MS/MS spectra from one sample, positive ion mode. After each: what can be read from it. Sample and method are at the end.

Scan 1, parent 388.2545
1. 87.0446 / 4 (C4H7O2+)
2. 89.0603 / 100 (C4H9O2+)
3. 133.0862 / 66 (C6H13O3+)
4. 177.1123 / 18 (C8H17O4+)
5. 371.2287 / 14 (C16H35O9+)
Assignment: Likely Octaethylene glycol, OCCOCCOCCOCCOCCOCCOCCOCCO (C16H34O9, [M+NH4]+). Class: Organooxygen compounds. Estimated probability 0.90. RT = 2.5 min.
Ranked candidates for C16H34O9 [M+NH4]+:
- Octaethylene glycol, OCCOCCOCCOCCOCCOCCOCCOCCO 0.90
- other 0.10

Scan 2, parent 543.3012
1. 69.0345 / 11 (C4H5O+)
2. 87.0446 / 34 (C4H7O2+)
3. 89.0603 / 100 (C4H9O2+)
4. 99.0448 / 29 (C5H7O2+)
5. 111.0446 / 22 (C6H7O2+)
6. 133.0863 / 47 (C6H13O3+)
7. 133.0952 / 8
8. 155.0708 / 17 (C8H11O3+)
9. 171.9540 / 7
10. 177.1122 / 12 (C8H17O4+)
11. 370.4507 / 8
Assignment: C24H47O13+; most likely C24H46O13 as [M+H]+. No structure assigned. Estimated probability 0.89. RT = 2.9 min.
Ranked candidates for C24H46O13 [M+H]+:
- OCCOCCOCCOCCOCCOC1COC2C(OCCOCCOCCOCCO)COC12 (in silico) 0.09
- O=C(O)CCCCC(=O)OCCOCCOCCOCCOCCOCCOCCOCCOCCO 0.04
- other 0.87

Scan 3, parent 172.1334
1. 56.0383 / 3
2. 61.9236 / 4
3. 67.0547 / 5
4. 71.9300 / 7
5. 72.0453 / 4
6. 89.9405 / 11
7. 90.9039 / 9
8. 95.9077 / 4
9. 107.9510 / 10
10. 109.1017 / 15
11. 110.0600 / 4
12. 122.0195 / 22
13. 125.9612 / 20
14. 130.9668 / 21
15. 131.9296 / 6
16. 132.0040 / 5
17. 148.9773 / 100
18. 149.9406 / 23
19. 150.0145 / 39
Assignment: Tentative composition C9H18NO2+. Some main peaks are unassigned, so the spectrum may be mixed. RT = 2.5 min

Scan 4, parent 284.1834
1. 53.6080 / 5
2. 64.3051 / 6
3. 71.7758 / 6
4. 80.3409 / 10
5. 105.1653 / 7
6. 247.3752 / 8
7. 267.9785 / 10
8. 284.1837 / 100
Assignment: Composition C13H27NNaO4+; not identified further. Another ion of the same compound would help confirm this. RT = 2.8 min

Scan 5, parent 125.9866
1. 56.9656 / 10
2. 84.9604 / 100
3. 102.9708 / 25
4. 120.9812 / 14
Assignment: Probably not a sample metabolite as such: calcium adduct ion, CaC3H4NO2+. Estimated probability 0.65. RT = 2.6 min

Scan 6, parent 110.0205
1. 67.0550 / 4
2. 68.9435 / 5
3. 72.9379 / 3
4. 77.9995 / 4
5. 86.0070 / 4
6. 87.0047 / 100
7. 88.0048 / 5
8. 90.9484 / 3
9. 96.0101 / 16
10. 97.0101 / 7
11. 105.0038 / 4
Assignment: Probably not a sample metabolite as such: magnesium adduct ion, MgC2H4N3O+. This scan alone may not settle the call. Estimated probability 0.89. RT = 2.8 min

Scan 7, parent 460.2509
1. 60.0563 / 6
2. 70.0658 / 9 (C4H8N+)
3. 86.0972 / 43 (C5H12N+)
4. 117.0547 / 6 (C5H9O3+)
5. 140.9656 / 4
6. 156.1134 / 15 (C7H14N3O+)
7. 158.0923 / 9 (C6H12N3O2+)
8. 171.1976 / 5
9. 175.1191 / 49 (C6H15N4O2+)
10. 271.1777 / 10 (C12H23N4O3+)
11. 288.2031 / 100 (C12H26N5O3+)
12. 288.2330 / 9
13. 289.2066 / 9
14. 393.2608 / 7
15. 460.2525 / 25 (C18H34N7O7+ (precursor))
Assignment: C18H34N7O7+; most likely C18H33N7O7 as [M+H]+. No structure assigned. Class: Polypeptides. Estimated probability 0.74. RT = 3.0 min

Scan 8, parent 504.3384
1. 89.0603 / 100 (C4H9O2+)
2. 99.1151 / 6
3. 133.0861 / 62 (C6H13O3+)
4. 177.1122 / 19 (C8H17O4+)
5. 199.0439 / 6
6. 279.0785 / 5
7. 459.2792 / 13
8. 487.0068 / 7
Assignment: [M+NH4]+ of C22H46O11; best candidate, uncertain: CCOCCOCCOCCOCCOCCOCCOCCOCCOCCOCCO. Class: Organooxygen compounds. Estimated probability 0.63. RT = 2.8 min.
Ranked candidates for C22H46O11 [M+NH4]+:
- CCOCCOCCOCCOCCOCCOCCOCCOCCOCCOCCO 0.63
- OCCOCCOCCOCCOCCCCOCCOCCOCCOCCOCCO 0.03
- other 0.34

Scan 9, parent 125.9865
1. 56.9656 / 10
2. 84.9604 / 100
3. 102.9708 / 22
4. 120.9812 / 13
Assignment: Probably not a sample metabolite as such: calcium adduct ion, CaC3H4NO2+. Estimated probability 0.65. RT = 3.1 min

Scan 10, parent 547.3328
1. 87.0447 / 13 (C4H7O2+)
2. 89.0604 / 100 (C4H9O2+)
3. 90.0637 / 5
4. 133.0862 / 64 (C6H13O3+)
5. 177.1125 / 11 (C8H17O4+)
6. 241.2787 / 4
7. 406.8293 / 5
Assignment: Likely dodecaethylene glycol, OCCOCCOCCOCCOCCOCCOCCOCCOCCOCCOCCOCCO (C24H50O13, [M+H]+). Class: Organooxygen compounds. Estimated probability 0.84. RT = 3.0 min.
Ranked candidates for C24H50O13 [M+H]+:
- dodecaethylene glycol, OCCOCCOCCOCCOCCOCCOCCOCCOCCOCCOCCOCCO 0.84
- other 0.16

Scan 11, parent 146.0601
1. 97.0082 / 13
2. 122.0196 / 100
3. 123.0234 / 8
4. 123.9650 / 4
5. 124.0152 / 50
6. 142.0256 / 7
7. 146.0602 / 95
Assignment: Composition C9H8NO+; not identified further. Some main peaks are unassigned, so the spectrum may be mixed. RT = 2.5 min

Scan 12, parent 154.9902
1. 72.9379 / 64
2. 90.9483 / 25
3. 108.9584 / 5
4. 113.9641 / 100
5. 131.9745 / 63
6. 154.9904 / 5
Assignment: Reads as inorganic or metal-containing ion. Estimated probability 0.80. RT = 2.9 min

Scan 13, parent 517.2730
1. 60.0564 / 7
2. 70.0658 / 10 (C4H8N+)
3. 76.0221 / 3
4. 86.0971 / 57 (C5H12N+)
5. 112.0874 / 5 (C5H10N3+)
6. 115.0507 / 5 (C4H7N2O2+)
7. 115.0870 / 7 (C5H11N2O+)
8. 116.0713 / 8 (C5H10NO2+)
9. 130.0974 / 4
10. 156.1134 / 10 (C7H14N3O+)
11. 158.0926 / 16 (C6H12N3O2+)
12. 162.0218 / 6
13. 175.1190 / 54 (C6H15N4O2+)
14. 179.0491 / 4 (C13H7O+)
15. 201.1238 / 11 (C9H17N2O3+)
16. 230.0782 / 7 (C8H12N3O5+)
17. 253.1636 / 3
18. 271.1774 / 8 (C12H23N4O3+)
19. 288.2030 / 100 (C12H26N5O3+)
20. 289.2058 / 7
21. 517.2742 / 28 (C20H37N8O8+ (precursor))
Assignment: C20H37N8O8+; most likely C20H36N8O8 as [M+H]+. No structure assigned. Class: Polypeptides. Estimated probability 0.84. RT = 3.0 min

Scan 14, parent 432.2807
1. 87.0447 / 6 (C4H7O2+)
2. 89.0603 / 100 (C4H9O2+)
3. 133.0861 / 62 (C6H13O3+)
4. 177.1123 / 17 (C8H17O4+)
5. 221.1394 / 3
6. 415.2548 / 10 (C18H39O10+)
Assignment: Likely Nonaethylene glycol, OCCOCCOCCOCCOCCOCCOCCOCCOCCO (C18H38O10, [M+NH4]+). Class: Organooxygen compounds. Estimated probability 0.88. RT = 2.6 min.
Ranked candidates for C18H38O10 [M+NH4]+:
- Nonaethylene glycol, OCCOCCOCCOCCOCCOCCOCCOCCOCCO 0.88
- other 0.12

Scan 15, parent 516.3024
1. 58.0636 / 4
2. 69.0343 / 17 (C4H5O+)
3. 83.0500 / 11 (C5H7O+)
4. 87.0447 / 38 (C4H7O2+)
5. 89.0604 / 100 (C4H9O2+)
6. 90.0642 / 6
7. 99.0445 / 40 (C5H7O2+)
8. 111.0443 / 22 (C6H7O2+)
9. 125.0602 / 13 (C7H9O2+)
10. 131.0708 / 9 (C6H11O3+)
11. 133.0768 / 8
12. 133.0862 / 60 (C6H13O3+)
13. 151.0973 / 6 (C6H15O4+)
14. 155.0705 / 21 (C8H11O3+)
15. 177.1122 / 13 (C8H17O4+)
16. 178.0761 / 5
17. 199.0961 / 5 (C10H15O4+)
18. 238.9708 / 5
19. 243.1220 / 6
20. 261.1311 / 7
21. 289.0907 / 6
22. 364.3144 / 7
23. 499.2756 / 20 (C22H43O12+)
Assignment: Tentative composition C22H46NO12+. Estimated probability 0.69. RT = 2.7 min.
Ranked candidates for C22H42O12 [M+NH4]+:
- OCCOCCOCCOCCOC1COC2C(OCCOCCOCCOCCO)COC12 0.28
- O=C(CCCCC(=O)OCCOCCOCCOCCO)OCCOCCOCCOCCO 0.06
- OCCOCCOCCOCCOCCOC1COC2C(OCCOCCOCCO)COC12 (in silico) 0.03
- other 0.63

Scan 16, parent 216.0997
1. 97.8880 / 4
2. 125.1125 / 4
3. 148.0869 / 4
4. 157.0261 / 100 (C8H6NaO2+)
5. 158.0295 / 7
6. 216.1001 / 14 (C11H15NNaO2+ (precursor))
Assignment: C11H15NNaO2+; most likely C11H15NO2 as [M+Na]+. No structure assigned. Estimated probability 0.77. RT = 2.9 min

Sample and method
Source: Rattus norvegicus
Mass spectrometer: Q Exactive
Preparation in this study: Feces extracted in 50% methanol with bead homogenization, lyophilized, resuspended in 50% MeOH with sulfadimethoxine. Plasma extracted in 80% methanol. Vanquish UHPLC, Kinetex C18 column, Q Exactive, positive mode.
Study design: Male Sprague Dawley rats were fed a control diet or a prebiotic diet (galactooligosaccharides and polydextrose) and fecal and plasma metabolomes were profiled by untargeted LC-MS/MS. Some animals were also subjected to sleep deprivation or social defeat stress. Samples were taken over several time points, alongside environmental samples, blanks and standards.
This injection: latitude and longitude as deposited: 42.06 N, 87.67 W; sleep: sleep deprivation; method: C18 reverse phase, positive mode, Q Exactive; treatment: control diet; material: blood plasma; extract: methanol-water methanol-water (4:1); strain: Sprague Dawley; time: time point 4
Study: ONR Primary - Stool and Plasma
MassIVE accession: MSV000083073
